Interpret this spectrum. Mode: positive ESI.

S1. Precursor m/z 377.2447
> 120.081	17 = C8H10N+
> 154.123	11 = C9H16NO+
> 166.087	9 = C9H12NO2+
> 210.120	4
> 253.959	3
> 256.171	9 = C17H22NO+
> 273.197	23 = C17H25N2O+
> 274.181	28 = C17H24NO2+
> 281.017	3
> 319.202	100 = C18H27N2O3+
What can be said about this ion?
Ion C21H33N2O4+, likely [M+H]+ of C21H32N2O4; structure open. Likely class: Carboxylic acids and derivatives. tR 120 s.

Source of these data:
Organism: Homo sapiens
Instrument: Q Exactive
Preparation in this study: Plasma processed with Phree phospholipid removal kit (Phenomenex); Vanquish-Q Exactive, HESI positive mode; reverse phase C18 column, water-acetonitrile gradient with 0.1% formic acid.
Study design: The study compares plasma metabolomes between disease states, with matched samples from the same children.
Clinical group: Kawasaki disease, acute illness
Extract: methanol-water 4:1
Method: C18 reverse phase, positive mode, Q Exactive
Material: blood plasma
Data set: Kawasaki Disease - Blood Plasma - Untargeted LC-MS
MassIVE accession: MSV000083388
